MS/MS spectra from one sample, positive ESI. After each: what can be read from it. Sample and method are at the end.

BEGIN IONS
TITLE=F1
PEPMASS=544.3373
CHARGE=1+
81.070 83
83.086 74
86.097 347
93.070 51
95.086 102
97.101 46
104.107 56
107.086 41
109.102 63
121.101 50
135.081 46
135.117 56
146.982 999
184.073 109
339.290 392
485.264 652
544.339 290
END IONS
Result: Likely the lipid LPC 18:1 (C26H52NO7P, [M+Na]+). Retention 621 s.
Peak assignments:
544.339 C26H52NNaO7P+ precursor
485.264 C23H43NaO7P+
339.290 C21H39O3+
146.982 C2H5NaO4P+
135.117 C10H15+
135.081 C9H11O+
121.101 C9H13+
109.102 C8H13+
107.086 C8H11+
104.107 C5H14NO+
97.101 C7H13+
95.086 C7H11+
93.070 C7H9+
86.097 C5H12N+
83.086 C6H11+
81.070 C6H9+

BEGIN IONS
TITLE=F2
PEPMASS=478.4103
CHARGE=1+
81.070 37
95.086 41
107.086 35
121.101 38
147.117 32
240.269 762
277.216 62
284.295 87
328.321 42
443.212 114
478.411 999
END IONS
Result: Likely formula C26H55NO6 ([M+H]+, ion C26H56NO6+). A better scan would help confirm this. Retention 582 s.
Peak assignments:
478.411 C26H56NO6+ precursor
328.321 C20H42NO2+
284.295 C18H38NO+
240.269 C16H34N+
147.117 C11H15+
121.101 C9H13+
107.086 C8H11+
95.086 C7H11+
81.070 C6H9+

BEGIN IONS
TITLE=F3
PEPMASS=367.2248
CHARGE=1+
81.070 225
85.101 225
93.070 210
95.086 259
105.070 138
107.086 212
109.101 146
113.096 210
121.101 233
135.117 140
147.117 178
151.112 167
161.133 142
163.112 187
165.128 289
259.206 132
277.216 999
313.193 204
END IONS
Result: Ion formula probably C18H36ClO5+. Retention 543 s.
Peak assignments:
313.193 C18H30ClO2+
277.216 C18H29O2+
259.206 C18H27O+
165.128 C11H17O+
163.112 C11H15O+
161.133 C12H17+
151.112 C10H15O+
147.117 C11H15+
135.117 C10H15+
121.101 C9H13+
113.096 C7H13O+
109.101 C8H13+
107.086 C8H11+
105.070 C8H9+
95.086 C7H11+
93.070 C7H9+
85.101 C6H13+
81.070 C6H9+

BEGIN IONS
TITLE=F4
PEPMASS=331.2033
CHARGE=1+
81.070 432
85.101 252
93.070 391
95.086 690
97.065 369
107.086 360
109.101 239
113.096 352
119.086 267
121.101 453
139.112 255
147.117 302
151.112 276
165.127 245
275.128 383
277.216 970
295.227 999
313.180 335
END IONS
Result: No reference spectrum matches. Formula: undetermined. Precursor loses HCl to 295.227. Fragments with one fitting formula: 165.127 C11H17O+, 151.112 C10H15O+, 147.117 C11H15+, 139.112 C9H15O+, 121.101 C9H13+, 119.086 C9H11+, 113.096 C7H13O+, 109.101 C8H13+, 107.086 C8H11+, 97.065 C6H9O+, 95.086 C7H11+, 93.070 C7H9+, 85.101 C6H13+, 81.070 C6H9+. Retention 529 s.

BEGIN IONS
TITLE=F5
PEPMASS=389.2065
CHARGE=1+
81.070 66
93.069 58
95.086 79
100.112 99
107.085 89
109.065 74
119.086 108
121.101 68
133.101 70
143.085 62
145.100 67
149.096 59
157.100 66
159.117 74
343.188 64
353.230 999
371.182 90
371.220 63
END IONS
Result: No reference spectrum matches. Formula: undetermined. Precursor loses HCl to 353.230. Fragments with one fitting formula: 159.117 C12H15+, 133.101 C10H13+, 119.086 C9H11+, 109.065 C7H9O+, 107.085 C8H11+, 100.112 C6H14N+, 95.086 C7H11+, 93.069 C7H9+, 81.070 C6H9+. Retention 529 s.

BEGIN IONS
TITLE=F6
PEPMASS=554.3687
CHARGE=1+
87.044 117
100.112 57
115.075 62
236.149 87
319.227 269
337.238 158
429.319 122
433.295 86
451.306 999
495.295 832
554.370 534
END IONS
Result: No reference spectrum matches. Formula candidates: C30H52NO8+ (score 0.71, explains 81%). Assuming C30H52NO8+: assigned ions: 495.295 C27H43O8+, 451.306 C26H43O6+, 433.295 C26H41O5+, 337.238 C20H33O4+, 319.227 C20H31O3+, 236.149 C10H22NO5+, 115.075 C6H11O2+, 100.112 C6H14N+, 87.044 C4H7O2+. Precursor loses C3H9N to 495.295. Retention 559 s.

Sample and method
Source given for the study: environmental samples
MS platform: Q Exactive
Study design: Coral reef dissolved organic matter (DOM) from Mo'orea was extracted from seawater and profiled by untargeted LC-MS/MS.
Setting: coral reef, Mo'orea
Material: seawater DOM (PPL extract)
Method: Q Exactive LC-MS/MS, PPL extract
Study: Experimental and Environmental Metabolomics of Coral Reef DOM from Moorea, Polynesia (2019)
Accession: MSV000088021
